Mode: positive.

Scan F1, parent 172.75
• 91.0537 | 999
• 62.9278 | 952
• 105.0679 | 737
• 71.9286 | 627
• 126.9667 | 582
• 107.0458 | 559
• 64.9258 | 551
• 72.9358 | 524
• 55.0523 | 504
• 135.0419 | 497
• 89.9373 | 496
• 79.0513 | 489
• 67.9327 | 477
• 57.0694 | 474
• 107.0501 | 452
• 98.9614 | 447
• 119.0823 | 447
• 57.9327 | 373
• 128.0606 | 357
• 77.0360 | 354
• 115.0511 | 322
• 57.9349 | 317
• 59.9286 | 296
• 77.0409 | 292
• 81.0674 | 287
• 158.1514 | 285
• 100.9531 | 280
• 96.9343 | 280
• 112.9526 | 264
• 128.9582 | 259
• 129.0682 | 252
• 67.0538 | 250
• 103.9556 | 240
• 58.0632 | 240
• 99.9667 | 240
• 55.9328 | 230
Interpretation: Unassigned. RT 29.2 min.

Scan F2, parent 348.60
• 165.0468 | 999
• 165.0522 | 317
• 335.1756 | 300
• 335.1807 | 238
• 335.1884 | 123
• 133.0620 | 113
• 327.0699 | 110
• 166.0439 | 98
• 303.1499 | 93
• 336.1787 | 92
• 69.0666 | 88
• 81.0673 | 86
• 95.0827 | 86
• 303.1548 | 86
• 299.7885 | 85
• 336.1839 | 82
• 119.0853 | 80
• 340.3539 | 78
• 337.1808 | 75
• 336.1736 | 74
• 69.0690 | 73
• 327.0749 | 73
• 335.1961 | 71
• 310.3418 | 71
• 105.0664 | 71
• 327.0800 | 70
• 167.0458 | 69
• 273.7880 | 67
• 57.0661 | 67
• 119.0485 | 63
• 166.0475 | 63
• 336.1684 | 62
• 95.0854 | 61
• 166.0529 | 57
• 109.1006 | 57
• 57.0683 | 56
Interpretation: By mass alone: 119.0853 C9H11+, 95.0854 C7H11+. RT 29.2 min.

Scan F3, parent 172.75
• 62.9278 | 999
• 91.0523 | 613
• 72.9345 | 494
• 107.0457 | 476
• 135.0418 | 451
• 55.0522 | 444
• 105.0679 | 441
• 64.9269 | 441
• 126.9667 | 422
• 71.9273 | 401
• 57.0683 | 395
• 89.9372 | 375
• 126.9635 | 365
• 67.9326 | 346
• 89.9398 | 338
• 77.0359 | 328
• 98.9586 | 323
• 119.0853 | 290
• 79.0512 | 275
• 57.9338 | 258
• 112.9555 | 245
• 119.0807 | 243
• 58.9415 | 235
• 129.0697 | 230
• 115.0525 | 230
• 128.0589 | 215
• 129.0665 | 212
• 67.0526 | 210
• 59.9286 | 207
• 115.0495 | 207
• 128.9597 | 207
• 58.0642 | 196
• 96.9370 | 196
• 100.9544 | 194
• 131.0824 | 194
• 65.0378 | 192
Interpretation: No annotation. RT 29.2 min.

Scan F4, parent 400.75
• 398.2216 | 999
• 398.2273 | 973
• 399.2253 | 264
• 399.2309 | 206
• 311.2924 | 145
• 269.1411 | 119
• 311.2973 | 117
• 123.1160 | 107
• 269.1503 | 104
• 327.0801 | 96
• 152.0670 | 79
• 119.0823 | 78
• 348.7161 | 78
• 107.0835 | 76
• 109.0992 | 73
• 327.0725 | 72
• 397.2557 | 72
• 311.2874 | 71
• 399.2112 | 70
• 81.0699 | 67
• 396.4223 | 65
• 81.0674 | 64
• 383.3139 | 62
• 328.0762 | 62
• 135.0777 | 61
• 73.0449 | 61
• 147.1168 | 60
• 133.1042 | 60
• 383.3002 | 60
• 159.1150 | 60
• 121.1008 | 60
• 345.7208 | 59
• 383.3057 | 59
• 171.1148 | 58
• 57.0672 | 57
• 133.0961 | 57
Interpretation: By mass alone: 147.1168 C11H15+, 81.0699 C6H9+. RT 29.1 min.

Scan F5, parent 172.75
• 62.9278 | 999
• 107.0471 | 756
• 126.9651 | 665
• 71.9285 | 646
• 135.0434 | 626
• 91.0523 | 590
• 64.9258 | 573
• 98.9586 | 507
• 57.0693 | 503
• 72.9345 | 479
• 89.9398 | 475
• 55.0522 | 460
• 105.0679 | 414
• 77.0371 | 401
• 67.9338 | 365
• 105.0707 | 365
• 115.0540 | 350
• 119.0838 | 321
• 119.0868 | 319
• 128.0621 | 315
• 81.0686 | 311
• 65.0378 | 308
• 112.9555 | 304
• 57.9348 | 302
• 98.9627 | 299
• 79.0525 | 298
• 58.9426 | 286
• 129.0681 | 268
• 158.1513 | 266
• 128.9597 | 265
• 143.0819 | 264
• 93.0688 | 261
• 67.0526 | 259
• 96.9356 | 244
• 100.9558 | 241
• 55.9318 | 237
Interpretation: No confident match or formula. RT 29.1 min.

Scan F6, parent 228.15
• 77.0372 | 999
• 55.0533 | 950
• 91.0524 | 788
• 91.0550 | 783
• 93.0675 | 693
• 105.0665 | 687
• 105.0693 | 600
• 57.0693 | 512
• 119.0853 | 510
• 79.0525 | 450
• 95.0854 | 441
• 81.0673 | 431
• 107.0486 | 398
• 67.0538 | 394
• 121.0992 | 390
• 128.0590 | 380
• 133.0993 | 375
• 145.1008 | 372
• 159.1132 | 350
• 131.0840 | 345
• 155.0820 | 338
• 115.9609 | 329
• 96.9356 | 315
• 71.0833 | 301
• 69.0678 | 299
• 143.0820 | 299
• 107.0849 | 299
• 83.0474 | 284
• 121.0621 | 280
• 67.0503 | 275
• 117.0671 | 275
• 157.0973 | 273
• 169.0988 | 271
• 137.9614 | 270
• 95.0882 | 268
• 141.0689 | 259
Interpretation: By mass alone: 119.0853 C9H11+, 95.0854 C7H11+. RT 29.2 min.

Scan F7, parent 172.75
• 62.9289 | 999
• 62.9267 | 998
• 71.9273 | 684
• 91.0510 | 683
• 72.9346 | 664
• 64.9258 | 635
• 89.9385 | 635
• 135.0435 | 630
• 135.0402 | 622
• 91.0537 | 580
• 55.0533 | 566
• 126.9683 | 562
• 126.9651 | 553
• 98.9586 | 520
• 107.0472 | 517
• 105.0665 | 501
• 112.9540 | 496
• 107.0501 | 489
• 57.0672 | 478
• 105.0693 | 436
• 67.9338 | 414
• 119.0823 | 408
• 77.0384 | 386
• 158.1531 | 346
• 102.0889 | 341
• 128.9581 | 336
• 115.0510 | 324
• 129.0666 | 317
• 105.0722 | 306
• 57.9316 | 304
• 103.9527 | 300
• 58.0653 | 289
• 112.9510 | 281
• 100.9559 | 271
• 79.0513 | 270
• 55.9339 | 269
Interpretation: No annotation. RT 29.2 min.

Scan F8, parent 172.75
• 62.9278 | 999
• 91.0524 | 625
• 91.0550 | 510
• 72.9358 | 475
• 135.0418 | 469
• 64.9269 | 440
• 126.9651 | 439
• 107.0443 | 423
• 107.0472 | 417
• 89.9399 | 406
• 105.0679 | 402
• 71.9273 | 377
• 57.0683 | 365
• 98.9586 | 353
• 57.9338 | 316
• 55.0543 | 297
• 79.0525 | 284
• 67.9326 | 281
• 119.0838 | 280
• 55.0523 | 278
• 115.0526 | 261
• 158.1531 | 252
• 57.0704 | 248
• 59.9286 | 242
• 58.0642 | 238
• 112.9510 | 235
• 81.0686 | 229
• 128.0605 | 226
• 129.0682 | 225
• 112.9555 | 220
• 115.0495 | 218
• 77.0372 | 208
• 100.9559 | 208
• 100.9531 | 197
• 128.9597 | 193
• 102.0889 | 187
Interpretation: Unknown. RT 29.2 min.

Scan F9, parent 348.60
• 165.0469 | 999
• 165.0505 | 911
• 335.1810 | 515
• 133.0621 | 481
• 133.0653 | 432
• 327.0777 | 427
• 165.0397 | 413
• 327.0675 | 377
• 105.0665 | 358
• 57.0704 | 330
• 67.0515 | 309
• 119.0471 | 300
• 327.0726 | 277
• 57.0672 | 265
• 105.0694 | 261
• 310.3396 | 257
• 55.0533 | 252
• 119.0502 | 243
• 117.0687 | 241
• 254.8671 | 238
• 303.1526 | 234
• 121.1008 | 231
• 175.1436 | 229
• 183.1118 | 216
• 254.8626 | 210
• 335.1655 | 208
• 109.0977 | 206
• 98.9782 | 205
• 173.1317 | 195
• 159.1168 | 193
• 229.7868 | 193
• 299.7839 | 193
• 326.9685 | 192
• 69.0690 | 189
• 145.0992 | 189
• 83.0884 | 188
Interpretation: No annotation. RT 29.2 min.

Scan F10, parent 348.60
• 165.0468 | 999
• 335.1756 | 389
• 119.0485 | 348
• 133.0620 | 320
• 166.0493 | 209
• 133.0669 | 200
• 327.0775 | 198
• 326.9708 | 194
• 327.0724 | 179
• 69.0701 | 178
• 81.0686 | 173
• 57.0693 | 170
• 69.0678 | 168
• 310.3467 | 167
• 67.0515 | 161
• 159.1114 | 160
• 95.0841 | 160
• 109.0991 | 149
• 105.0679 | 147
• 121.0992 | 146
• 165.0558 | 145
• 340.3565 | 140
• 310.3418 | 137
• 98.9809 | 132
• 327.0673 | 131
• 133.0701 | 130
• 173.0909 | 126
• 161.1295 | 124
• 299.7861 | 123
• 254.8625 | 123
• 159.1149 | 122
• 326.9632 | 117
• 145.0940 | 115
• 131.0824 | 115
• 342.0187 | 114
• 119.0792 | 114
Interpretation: By mass alone: 69.0701 C5H9+. RT 29.2 min.

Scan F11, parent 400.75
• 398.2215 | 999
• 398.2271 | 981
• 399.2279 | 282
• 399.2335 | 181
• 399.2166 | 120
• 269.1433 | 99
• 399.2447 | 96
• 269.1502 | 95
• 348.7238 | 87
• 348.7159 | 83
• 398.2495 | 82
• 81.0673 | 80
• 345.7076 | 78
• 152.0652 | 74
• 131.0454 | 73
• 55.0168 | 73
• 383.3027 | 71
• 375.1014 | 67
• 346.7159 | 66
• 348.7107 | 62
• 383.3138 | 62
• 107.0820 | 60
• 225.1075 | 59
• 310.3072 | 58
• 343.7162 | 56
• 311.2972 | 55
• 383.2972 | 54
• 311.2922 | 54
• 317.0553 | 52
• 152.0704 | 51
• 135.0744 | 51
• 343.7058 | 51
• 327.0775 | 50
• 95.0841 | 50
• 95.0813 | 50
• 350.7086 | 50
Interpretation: By mass alone: 152.0704 C8H10NO2+, 107.0820 C3H11N2O2+. RT 29.2 min.

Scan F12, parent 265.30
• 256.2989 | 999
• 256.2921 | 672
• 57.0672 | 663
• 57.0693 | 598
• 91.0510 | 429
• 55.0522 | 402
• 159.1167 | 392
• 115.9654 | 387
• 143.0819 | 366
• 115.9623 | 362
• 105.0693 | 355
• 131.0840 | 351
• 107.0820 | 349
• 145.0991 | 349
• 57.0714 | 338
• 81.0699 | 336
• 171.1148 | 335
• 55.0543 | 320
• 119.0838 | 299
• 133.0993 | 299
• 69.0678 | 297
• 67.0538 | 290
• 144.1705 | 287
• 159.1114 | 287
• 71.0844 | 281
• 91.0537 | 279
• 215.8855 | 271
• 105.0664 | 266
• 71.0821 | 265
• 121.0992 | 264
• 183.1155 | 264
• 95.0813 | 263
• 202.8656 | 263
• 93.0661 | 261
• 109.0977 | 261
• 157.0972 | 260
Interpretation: By mass alone: 55.0543 C4H7+. RT 29.2 min.

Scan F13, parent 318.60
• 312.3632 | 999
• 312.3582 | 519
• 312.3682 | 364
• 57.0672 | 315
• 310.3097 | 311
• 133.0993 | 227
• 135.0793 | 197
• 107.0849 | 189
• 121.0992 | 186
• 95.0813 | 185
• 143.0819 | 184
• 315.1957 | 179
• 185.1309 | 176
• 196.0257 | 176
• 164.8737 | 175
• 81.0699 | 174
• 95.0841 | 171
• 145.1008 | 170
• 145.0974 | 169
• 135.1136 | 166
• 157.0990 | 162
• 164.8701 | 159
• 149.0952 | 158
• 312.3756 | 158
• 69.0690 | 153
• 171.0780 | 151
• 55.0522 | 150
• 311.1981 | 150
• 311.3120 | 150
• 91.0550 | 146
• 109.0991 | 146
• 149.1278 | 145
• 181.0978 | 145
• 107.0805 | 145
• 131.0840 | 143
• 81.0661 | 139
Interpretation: By mass alone: 81.0699 C6H9+. RT 29.2 min.

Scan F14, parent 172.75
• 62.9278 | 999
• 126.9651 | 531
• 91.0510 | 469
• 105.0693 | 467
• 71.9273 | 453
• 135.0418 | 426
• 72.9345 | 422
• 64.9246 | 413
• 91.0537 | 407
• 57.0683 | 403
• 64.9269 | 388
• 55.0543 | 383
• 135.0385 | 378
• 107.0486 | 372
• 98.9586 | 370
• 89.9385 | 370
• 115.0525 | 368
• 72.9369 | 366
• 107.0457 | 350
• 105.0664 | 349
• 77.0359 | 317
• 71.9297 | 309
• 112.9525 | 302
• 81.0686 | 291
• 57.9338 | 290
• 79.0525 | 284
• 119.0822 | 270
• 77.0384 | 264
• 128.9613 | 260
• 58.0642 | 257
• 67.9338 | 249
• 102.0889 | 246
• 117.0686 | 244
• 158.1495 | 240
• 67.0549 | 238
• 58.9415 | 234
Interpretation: Unassigned. RT 29.2 min.

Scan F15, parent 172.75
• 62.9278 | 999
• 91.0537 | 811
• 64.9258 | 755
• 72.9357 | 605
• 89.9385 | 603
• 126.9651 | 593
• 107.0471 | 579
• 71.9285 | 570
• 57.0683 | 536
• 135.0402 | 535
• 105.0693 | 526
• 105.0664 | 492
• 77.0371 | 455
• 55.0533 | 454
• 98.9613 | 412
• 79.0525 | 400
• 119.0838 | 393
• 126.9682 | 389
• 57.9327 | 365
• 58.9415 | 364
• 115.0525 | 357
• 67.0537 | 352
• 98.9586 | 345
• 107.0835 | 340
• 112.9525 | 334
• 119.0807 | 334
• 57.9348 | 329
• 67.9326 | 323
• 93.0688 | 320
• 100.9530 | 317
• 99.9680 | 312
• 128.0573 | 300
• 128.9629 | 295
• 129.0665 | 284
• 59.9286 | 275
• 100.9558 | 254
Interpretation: Unassigned. RT 29.2 min.

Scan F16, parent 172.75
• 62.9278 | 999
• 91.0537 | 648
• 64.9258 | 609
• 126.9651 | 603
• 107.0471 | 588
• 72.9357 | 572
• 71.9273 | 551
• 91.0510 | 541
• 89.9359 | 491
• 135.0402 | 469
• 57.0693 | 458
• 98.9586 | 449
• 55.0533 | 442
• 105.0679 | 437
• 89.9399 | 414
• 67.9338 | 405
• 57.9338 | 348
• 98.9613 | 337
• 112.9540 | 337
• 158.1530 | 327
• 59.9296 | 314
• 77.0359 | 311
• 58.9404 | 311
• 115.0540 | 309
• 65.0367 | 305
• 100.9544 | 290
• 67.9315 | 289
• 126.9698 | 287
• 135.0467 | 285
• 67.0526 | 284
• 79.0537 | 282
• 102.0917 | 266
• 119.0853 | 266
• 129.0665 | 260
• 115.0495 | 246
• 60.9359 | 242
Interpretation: Unknown. RT 29.2 min.

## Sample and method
Study organism: Water
Sample metadata: material: drinking water passive sampler extract; method: in-house method, reversed-phase LC-HRMS
